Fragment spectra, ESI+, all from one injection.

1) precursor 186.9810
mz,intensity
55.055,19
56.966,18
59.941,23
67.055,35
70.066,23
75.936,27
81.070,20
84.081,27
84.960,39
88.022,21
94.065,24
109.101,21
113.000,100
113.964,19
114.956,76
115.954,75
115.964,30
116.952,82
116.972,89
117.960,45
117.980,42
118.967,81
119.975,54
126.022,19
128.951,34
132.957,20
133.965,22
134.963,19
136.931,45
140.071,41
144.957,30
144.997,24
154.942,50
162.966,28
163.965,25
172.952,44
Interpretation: Reads as inorganic or metal-containing ion. A better scan would help confirm this. RT 0.3 min.

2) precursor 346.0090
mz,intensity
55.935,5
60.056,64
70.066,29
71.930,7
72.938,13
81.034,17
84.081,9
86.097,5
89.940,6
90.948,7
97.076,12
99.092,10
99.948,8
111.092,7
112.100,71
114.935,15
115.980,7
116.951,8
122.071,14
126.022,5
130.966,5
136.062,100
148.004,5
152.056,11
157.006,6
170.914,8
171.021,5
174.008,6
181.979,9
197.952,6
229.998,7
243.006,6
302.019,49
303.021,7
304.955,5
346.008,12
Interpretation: By mass alone: 122.071 C6H8N3+, 111.092 C6H11N2+, 99.092 C5H11N2+, 97.076 C5H9N2+, 86.097 C5H12N+, 84.081 C5H10N+, 81.034 C5H5O+, 70.066 C4H8N+. Commonly read as 70.066 (proline immonium), though other structures fit. RT 0.3 min.

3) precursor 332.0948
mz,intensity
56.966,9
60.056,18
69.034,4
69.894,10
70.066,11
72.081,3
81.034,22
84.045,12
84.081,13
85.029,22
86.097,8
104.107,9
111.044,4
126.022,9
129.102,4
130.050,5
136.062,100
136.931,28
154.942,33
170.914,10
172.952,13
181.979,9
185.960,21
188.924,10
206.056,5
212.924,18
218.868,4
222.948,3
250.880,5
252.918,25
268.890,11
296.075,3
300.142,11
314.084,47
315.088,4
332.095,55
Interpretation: [M+Na]+ of C11H19NO9; a weak lead is N-acetylneuraminate, CC(=O)NC1C(O)CC(O)(C(=O)O)OC1C(O)C(O)CO or something close to it. A better scan would help confirm this. RT 0.4 min.
Peaks: 69.034 C4H5O+; 70.066 C4H8N+; 81.034 C5H5O+; 84.045 C4H6NO+; 84.081 C5H10N+; 85.029 C4H5O2+; 86.097 C5H12N+; 104.107 C5H14NO+; 111.044 C6H7O2+; 130.050 C5H8NO3+; 136.062 C4H10NO4+; 314.084 C11H17NNaO8+; 332.095 precursor
Chance of each structure for C11H19NO9 [M+Na]+: N-acetylneuraminate, CC(=O)NC1C(O)CC(O)(C(=O)O)OC1C(O)C(O)CO 0.13; Aceneuramic acid, CC(=O)NC(C(O)CC(=O)C(=O)O)C(O)C(O)C(O)CO 0.03; other 0.84

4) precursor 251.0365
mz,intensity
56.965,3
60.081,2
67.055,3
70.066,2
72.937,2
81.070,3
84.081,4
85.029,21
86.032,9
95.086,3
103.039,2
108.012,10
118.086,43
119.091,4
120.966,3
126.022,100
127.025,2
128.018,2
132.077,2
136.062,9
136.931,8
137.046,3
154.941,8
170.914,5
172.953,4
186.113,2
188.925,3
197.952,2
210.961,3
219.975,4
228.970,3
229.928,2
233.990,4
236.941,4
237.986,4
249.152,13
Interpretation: Likely Taurine, NCCS(=O)(=O)O (C2H7NO3S, [2M+H]+). Another ion of the same compound would help confirm this. RT 0.3 min.
Peaks: 85.029 C4H5O2+; 108.012 C2H6NO2S+; 126.022 C2H8NO3S+; 136.062 C4H10NO4+

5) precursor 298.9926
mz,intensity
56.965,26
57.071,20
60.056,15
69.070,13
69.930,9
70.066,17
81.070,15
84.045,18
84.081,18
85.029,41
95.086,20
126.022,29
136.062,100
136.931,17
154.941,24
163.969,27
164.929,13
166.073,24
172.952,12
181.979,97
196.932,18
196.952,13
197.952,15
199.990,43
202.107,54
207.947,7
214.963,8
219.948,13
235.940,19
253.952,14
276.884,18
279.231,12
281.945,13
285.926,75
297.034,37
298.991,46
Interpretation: By mass alone: 95.086 C7H11+, 85.029 C4H5O2+, 84.081 C5H10N+, 84.045 C4H6NO+, 81.070 C6H9+, 70.066 C4H8N+, 69.070 C5H9+, 57.071 C4H9+. Commonly read as 84.081 (lysine or pipecolate immonium), 84.045 (glutamate or glutamine fragment), 70.066 (proline immonium), though other structures fit. RT 0.3 min.

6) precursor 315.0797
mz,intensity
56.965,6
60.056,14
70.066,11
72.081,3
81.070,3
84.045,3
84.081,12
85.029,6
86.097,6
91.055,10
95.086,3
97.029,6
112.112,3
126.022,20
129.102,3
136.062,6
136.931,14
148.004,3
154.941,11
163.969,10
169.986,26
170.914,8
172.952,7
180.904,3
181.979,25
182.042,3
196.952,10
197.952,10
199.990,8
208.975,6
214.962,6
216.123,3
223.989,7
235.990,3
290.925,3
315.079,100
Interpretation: Tentatively EDTA, O=C(O)CN(CCN(CC(=O)O)CC(=O)O)CC(=O)O (C10H16N2O8, [M+Na]+). RT 0.3 min.
Peaks: 70.066 C4H8N+; 72.081 C4H10N+; 81.070 C6H9+; 84.045 C4H6NO+; 84.081 C5H10N+; 85.029 C4H5O2+; 86.097 C5H12N+; 91.055 C7H7+; 95.086 C7H11+; 97.029 C5H5O2+; 112.112 C7H14N+; 129.102 C6H13N2O+; 182.042 C6H9NNaO4+; 315.079 precursor
Chance of each structure for C10H16N2O8 [M+Na]+: EDTA, O=C(O)CN(CCN(CC(=O)O)CC(=O)O)CC(=O)O 0.68; O=CC(O)N(CCN(CC(=O)O)CC(=O)O)CC(=O)O 0.03; other 0.29

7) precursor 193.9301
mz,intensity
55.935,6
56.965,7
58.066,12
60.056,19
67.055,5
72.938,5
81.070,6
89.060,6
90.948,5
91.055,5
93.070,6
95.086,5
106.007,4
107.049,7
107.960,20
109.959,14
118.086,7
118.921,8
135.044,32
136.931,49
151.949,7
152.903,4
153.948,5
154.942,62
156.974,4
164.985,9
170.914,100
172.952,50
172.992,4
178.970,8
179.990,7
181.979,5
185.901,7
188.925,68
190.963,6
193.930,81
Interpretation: Reads as iron adduct ion (FeC3H5NO3Cl+). RT 0.4 min.

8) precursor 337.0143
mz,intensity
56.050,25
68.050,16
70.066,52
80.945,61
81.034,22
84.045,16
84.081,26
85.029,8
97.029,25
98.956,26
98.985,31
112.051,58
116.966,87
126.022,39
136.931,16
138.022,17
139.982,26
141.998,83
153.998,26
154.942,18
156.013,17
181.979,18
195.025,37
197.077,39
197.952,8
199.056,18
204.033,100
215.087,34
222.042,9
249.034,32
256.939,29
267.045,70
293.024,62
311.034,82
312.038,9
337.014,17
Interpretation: By mass alone: 112.051 C4H6N3O+, 97.029 C5H5O2+, 85.029 C4H5O2+, 84.081 C5H10N+, 84.045 C4H6NO+, 81.034 C5H5O+, 70.066 C4H8N+, 68.050 C4H6N+, 56.050 C3H6N+. Commonly read as 84.081 (lysine or pipecolate immonium), 84.045 (glutamate or glutamine fragment), 70.066 (proline immonium), though other structures fit. RT 0.4 min.

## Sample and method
Source: Mus musculus
Mass spectrometer: Q Exactive
This injection: method: C8 column, positive mode, Q Exactive; material: heart slices; extract: methanol-water (1:1); latitude and longitude as deposited: 35.19 N, 97.44 W
Dataset: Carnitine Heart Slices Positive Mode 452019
